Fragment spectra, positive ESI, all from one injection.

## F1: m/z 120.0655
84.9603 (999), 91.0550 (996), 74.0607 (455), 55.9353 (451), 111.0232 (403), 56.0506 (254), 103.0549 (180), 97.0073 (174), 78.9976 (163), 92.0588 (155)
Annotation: Best ion formula, uncertain: C4H10NO3+. A better scan would help confirm this. Some main peaks are unassigned, so the spectrum may be mixed. Elutes at 23.7 min. Collision energy 30.

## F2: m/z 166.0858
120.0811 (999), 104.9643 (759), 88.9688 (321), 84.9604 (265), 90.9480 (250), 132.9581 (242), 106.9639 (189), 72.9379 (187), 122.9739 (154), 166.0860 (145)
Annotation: [M+H]+ of C9H11NO2, probably Phenylalanine, NC(Cc1ccccc1)C(=O)O. Some main peaks are unassigned, so the spectrum may be mixed. Elutes at 23.7 min. Collision energy 30.

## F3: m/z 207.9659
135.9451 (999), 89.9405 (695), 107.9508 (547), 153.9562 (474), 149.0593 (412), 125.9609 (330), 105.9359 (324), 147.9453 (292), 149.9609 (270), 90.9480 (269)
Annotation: Likely inorganic or metal-containing ion. (p = 0.80). Elutes at 25.4 min. Collision energy 30.

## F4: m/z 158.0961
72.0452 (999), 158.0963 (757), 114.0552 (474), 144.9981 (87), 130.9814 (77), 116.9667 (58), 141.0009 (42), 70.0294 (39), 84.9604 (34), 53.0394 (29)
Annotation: No annotation. Elutes at 27.9 min. Collision energy 30.

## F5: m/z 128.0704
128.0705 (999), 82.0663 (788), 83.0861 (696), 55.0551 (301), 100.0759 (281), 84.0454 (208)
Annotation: C6H10NO2+; most likely C6H9NO2 as [M+H]+. No structure assigned. (p = 0.75). Elutes at 28.0 min. Collision energy 30.
Candidates, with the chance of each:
14% 6-amino-2-oxohexanoic acid, NCCCCC(=O)C(=O)O as [M+H-H2O]+
9% 2,3,4,5-tetrahydropyridine-2-carboxylic acid, O=C(O)C1CCCC=N1 as [M+H]+
8% 4-Methylene-proline, C=C1CNC(C(=O)O)C1 as [M+H]+
69% something else
Fragment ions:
55.0551 = C4H7+ (loss of C2H3NO2)
82.0663 = C5H8N+ (loss of CH2O2)
84.0454 = C4H6NO+ (loss of C2H4O)
100.0759 = C5H10NO+ (loss of CO)
128.0705 = C6H10NO2+ precursor

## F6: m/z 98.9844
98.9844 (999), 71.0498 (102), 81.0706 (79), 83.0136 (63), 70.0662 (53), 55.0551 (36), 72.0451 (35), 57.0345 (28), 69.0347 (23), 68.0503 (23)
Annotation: No confident match or formula. Elutes at 28.2 min. Collision energy 30.

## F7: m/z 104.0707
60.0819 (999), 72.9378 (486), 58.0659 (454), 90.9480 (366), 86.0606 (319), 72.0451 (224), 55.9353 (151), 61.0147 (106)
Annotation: Best ion formula, uncertain: C4H10NO2+. This ion alone may not settle the call. (p = 0.88). Elutes at 29.7 min. Collision energy 30.
Fragment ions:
58.0659 = C3H8N+ (loss of CH2O2)
60.0819 = C3H10N+ (loss of CO2)
72.0451 = C3H6NO+ (loss of CH4O)
86.0606 = C4H8NO+ (loss of H2O)

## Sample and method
Species: Homo sapiens
MS platform: Agilent 6545 QTOF
Sample metadata: extract: 80% methanol; strain: MDA-MB-231; material: breast cancer cells; genotype: control (empty vector); chromatography: Reversed phase; Agilent InfityLab Poroshell 120 SB-C18 (100 x 2.1mm, 2.7um)
Title: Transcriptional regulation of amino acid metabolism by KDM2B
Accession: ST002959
